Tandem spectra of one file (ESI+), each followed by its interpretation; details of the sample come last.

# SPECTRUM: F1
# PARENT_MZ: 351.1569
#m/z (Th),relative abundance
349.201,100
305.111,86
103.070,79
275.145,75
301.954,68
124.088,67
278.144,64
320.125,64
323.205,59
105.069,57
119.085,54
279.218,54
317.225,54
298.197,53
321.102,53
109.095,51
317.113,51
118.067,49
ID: Precursor loses C2H6O to 305.111. No formula scored well. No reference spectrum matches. RT = 1285 s

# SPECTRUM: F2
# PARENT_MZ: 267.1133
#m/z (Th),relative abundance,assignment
267.112,100,C16H15N2O2+ precursor
130.063,32,C9H8N+
103.053,8,C8H7+
115.054,7,C9H7+
157.075,6,C10H9N2+
128.047,6,
131.079,3,
117.057,3,
83.049,3,C5H7O+
158.078,3,
116.048,3,C8H6N+
249.108,2,
185.075,2,
168.057,2,
118.065,2,C8H8N+
105.067,2,
114.063,1,
176.081,1,
ID: C16H15N2O2+; most likely C16H14N2O2 as [M+H]+. No structure assigned. Confidence 0.81. RT = 1255 s

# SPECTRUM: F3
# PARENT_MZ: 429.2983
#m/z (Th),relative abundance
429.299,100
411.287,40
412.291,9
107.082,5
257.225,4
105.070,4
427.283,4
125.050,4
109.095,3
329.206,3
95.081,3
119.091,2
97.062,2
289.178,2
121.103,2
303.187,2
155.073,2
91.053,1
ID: Precursor loses H2O to 411.287. No formula scored well. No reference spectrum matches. RT = 1292 s

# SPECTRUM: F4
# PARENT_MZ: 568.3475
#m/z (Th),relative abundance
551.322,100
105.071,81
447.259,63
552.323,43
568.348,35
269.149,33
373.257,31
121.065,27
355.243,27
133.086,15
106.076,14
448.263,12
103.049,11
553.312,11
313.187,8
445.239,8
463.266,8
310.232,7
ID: Precursor loses NH3 to 551.322. Ranked ion formulas (unconfirmed): C30H50NO9+, score 0.57; C28H51NNaO9+, score 0.09. The first would be C30H46O9 as [M+NH4]+. If C30H50NO9+: fragments: 551.322 C30H47O9+, 463.266 C26H39O7+, 447.259 C22H39O9+, 445.239 C22H37O9+, 373.257 C20H37O6+, 355.243 C20H35O5+, 269.149 C18H21O2+, 133.086 C6H13O3+, 121.065 C8H9O+, 105.071 C8H9+. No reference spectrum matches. RT = 1181 s

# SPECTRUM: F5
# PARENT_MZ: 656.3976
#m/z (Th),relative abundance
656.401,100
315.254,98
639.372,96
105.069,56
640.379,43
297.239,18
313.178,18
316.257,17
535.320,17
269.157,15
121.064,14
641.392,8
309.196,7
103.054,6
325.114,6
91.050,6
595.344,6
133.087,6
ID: Precursor loses NH3 to 639.372. Ranked ion formulas (unconfirmed): C34H58NO11+, score 0.45. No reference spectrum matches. RT = 1178 s

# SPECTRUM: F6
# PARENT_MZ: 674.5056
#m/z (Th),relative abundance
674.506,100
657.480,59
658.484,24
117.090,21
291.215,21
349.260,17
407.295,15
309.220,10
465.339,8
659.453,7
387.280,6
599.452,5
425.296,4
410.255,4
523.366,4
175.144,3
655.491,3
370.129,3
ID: Precursor loses NH3 to 657.480. Ranked ion formulas (unconfirmed): C39H68N3O6+, score 0.14. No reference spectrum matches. RT = 1217 s

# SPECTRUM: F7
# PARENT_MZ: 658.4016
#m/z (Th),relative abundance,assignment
387.275,100,C21H39O6+
369.262,34,
388.276,29,
370.266,9,
109.029,6,C6H5O2+
389.279,4,
443.300,4,
97.025,4,
109.100,4,
145.050,3,
ID: Tentative composition C30H60NO14+. RT = 1206 s

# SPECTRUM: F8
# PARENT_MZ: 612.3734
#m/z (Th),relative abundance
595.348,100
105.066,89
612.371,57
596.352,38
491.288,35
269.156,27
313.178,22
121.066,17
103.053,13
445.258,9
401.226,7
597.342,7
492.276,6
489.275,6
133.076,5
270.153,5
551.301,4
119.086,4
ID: Precursor loses NH3 to 595.348. No formula scored well. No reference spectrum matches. RT = 1178 s

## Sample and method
Sample origin: Bacteria (unidentified marine isolate)
Acquired on: micrOTOF-Q II
This injection: material: bacterial culture extract; insecticidal activity class: C; method: C18 reverse phase, ESI positive, micrOTOF-Q II; extract: ethyl acetate; medium: A1 liquid medium
Title: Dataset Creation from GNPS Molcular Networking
Keywords: Marine, Bacteria
